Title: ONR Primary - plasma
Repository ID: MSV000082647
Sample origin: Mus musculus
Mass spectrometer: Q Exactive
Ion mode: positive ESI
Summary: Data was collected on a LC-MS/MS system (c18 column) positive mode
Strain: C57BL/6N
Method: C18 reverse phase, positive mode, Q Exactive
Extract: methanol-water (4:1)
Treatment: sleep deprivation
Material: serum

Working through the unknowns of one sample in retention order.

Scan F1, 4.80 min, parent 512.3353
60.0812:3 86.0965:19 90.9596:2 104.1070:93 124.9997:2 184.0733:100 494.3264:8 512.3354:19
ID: A weak lead: LPC 16:0;O, C24H50NO8P, [M+H]+. Estimated probability 0.99.
Fragment ions: m/z 86.0965 C5H12N+ | m/z 104.1070 C5H14NO+ | m/z 184.0733 C5H15NO4P+ | m/z 512.3354 C24H51NO8P+ (precursor)

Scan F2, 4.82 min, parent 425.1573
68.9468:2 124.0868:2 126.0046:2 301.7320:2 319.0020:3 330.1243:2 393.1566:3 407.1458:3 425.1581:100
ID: Ion formula probably C22H26NaO7+. This ion alone may not settle the call.

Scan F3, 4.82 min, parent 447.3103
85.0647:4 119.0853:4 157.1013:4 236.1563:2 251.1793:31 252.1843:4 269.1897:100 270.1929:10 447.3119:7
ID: Likely formula C27H42O5 ([M+H]+, ion C27H43O5+). Estimated probability 0.84.
Fragment ions: m/z 85.0647 C5H9O+ | m/z 157.1013 C12H13+ | m/z 269.1897 C19H25O+ | m/z 447.3119 C27H43O5+ (precursor)

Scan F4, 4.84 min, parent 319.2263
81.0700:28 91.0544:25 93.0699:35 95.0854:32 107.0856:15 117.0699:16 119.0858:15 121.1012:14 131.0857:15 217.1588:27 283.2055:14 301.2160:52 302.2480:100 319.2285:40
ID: The ion is C20H31O3+. Estimated probability 1.00.
Fragment ions: m/z 81.0700 C6H9+ | m/z 91.0544 C7H7+ | m/z 93.0699 C7H9+ | m/z 95.0854 C7H11+ | m/z 107.0856 C8H11+ | m/z 117.0699 C9H9+ | m/z 119.0858 C9H11+ | m/z 121.1012 C9H13+ | m/z 131.0857 C10H11+ | m/z 217.1588 C15H21O+ | m/z 283.2055 C20H27O+ loss of 2 H2O | m/z 301.2160 C20H29O2+ loss of H2O | m/z 319.2285 C20H31O3+ (precursor)
Structure candidates for C20H32O4 [M+H-H2O]+, most likely first: Prostaglandin A1, CCCCCC(O)C=CC1C=CC(=O)C1CCCCCCC(=O)O (0.30) | none of these (0.70)

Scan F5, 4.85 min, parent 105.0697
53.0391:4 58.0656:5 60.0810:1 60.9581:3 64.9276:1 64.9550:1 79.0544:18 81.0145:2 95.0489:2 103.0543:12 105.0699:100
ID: The ion is C8H9+.

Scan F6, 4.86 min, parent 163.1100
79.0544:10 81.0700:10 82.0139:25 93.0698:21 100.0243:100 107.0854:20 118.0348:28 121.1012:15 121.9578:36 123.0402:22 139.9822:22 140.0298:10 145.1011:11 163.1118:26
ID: Low-mass fragments fit 145.1011 C11H13+, 121.1012 C9H13+, 107.0854 C8H11+, 93.0698 C7H9+, 81.0700 C6H9+, 79.0544 C6H7+.

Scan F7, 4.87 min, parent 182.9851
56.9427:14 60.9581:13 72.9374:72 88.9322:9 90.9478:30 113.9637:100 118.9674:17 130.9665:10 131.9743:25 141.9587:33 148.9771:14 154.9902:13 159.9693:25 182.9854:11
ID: Likely inorganic or metal-containing ion. Estimated probability 0.80.

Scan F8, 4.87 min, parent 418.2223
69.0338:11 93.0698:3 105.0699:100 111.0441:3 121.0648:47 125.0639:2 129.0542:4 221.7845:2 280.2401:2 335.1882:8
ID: Ion formula probably C23H32NO6+. This scan alone may not settle the call. Estimated probability 0.72.
Fragment ions: m/z 69.0338 C4H5O+ | m/z 105.0699 C8H9+ | m/z 121.0648 C8H9O+

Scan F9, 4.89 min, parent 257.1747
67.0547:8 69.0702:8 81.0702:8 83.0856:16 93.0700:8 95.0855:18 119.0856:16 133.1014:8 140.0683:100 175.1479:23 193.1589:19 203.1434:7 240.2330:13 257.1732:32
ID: Likely formula C14H24O4 ([M+H]+, ion C14H25O4+).

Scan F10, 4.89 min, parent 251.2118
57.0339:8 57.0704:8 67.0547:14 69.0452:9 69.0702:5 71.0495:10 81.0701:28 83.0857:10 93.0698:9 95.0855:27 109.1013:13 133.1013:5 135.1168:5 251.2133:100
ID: Candidate ion formulas, none certain: C15H27N2O+ (score 0.75, explains 96%). If right, neutral C15H26N2O, [M+H]+. If C15H27N2O+: fragment formulas: 135.1168 C10H15+, 133.1013 C10H13+, 109.1013 C8H13+, 95.0855 C7H11+, 93.0698 C7H9+, 83.0857 C6H11+, 81.0701 C6H9+, 71.0495 C4H7O+, 69.0702 C5H9+, 69.0452 C3H5N2+, 67.0547 C5H7+, 57.0704 C4H9+, 57.0339 C3H5O+.

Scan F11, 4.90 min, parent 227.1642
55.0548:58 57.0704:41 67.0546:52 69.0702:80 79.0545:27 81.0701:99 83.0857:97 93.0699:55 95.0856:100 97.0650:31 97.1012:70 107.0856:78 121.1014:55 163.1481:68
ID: [M+H-H2O]+ of C13H24O4; a weak lead is Brassylic acid, O=C(O)CCCCCCCCCCCC(=O)O or something close to it. Estimated probability 0.65.
Fragment ions: m/z 55.0548 C4H7+ | m/z 57.0704 C4H9+ | m/z 67.0546 C5H7+ | m/z 69.0702 C5H9+ | m/z 79.0545 C6H7+ | m/z 81.0701 C6H9+ | m/z 83.0857 C6H11+ | m/z 93.0699 C7H9+ | m/z 95.0856 C7H11+ | m/z 97.0650 C6H9O+ | m/z 97.1012 C7H13+ | m/z 107.0856 C8H11+ | m/z 121.1014 C9H13+ | m/z 163.1481 C12H19+ loss of CH2O2 + H2O
Structure candidates for C13H24O4 [M+H-H2O]+, most likely first: Brassylic acid, O=C(O)CCCCCCCCCCCC(=O)O (0.65) | none of these (0.35)

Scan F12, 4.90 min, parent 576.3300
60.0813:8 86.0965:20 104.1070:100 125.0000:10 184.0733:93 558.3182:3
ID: Likely formula C28H50NO9P ([M+H]+, ion C28H51NO9P+). Estimated probability 0.98.
Fragment ions: m/z 60.0813 C3H10N+ | m/z 86.0965 C5H12N+ | m/z 104.1070 C5H14NO+ | m/z 125.0000 C2H6O4P+ | m/z 184.0733 C5H15NO4P+

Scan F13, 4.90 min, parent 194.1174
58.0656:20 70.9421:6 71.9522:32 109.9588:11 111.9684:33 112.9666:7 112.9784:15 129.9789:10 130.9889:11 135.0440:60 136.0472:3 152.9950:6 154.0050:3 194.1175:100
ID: Likely formula C11H16NO2 ([M]+, ion C11H16NO2+).

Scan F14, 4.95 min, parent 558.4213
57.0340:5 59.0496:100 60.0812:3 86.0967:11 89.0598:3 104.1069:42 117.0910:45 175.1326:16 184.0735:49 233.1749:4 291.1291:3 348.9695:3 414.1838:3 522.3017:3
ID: Low-mass fragments fit 117.0910 C6H13O2+, 104.1069 C5H14NO+, 86.0967 C5H12N+, 59.0496 C3H7O+, 57.0340 C3H5O+. Often a marker: 104.1069 (choline); isomers are possible.

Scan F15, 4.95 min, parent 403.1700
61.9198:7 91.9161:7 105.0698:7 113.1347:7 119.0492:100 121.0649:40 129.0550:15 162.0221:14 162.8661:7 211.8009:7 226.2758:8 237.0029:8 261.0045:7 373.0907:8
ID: Low-mass fragments fit 129.0550 C6H9O3+, 121.0649 C8H9O+, 105.0698 C8H9+. Candidate ion formulas, none certain: C17H27N2O9+ (score 0.12, explains 43%).
